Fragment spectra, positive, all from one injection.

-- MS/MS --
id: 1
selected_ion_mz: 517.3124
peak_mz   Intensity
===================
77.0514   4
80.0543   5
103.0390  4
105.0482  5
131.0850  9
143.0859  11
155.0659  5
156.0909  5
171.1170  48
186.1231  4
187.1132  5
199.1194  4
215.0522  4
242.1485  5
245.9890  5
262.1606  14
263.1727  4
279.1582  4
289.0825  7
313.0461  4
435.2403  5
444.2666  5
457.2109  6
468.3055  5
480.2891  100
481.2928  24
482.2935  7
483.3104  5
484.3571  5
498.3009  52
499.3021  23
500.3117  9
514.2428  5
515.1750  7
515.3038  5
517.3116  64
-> By mass alone: 171.1170 C13H15+, 143.0859 C11H11+, 131.0850 C10H11+. Retention 4.7 min.

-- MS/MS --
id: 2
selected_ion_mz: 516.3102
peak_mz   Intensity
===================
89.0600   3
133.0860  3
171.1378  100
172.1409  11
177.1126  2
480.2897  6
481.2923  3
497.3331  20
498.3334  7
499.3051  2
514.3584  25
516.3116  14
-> Formula candidates: C33H42NO4+ (51% of fragment height). Retention 5.0 min.

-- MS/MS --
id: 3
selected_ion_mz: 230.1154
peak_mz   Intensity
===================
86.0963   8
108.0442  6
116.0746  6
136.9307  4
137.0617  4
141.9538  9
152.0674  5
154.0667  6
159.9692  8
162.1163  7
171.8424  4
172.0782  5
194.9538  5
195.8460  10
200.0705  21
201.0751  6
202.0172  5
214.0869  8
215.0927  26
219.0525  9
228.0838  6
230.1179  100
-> Mass differences fit C6H6 to 152.0674. By mass alone: 86.0963 C5H12N+. Retention 1.6 min.

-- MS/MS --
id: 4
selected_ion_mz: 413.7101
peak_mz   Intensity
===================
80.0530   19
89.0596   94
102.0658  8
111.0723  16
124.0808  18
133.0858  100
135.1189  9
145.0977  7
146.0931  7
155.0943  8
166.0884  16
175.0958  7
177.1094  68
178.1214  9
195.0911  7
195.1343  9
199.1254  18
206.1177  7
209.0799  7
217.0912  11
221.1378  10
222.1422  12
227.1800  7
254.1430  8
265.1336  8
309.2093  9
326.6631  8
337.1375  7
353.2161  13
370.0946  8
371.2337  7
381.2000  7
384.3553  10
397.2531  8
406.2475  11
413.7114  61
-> By mass alone: 102.0658 C3H8N3O+, 89.0596 C4H9O2+. Retention 3.3 min.

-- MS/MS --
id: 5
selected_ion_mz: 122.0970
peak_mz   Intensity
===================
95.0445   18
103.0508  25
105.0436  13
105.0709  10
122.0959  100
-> The ion is C8H12N+. Retention 0.6 min.

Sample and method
Sample origin: Homo sapiens
Mass spectrometer: maXis impact HD
Study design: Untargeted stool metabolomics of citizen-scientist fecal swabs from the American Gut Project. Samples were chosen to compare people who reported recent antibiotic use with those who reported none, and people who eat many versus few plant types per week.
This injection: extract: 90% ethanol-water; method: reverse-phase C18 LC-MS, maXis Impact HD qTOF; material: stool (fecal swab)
Project: American Gut Phase 1 - Metabolomics
Repository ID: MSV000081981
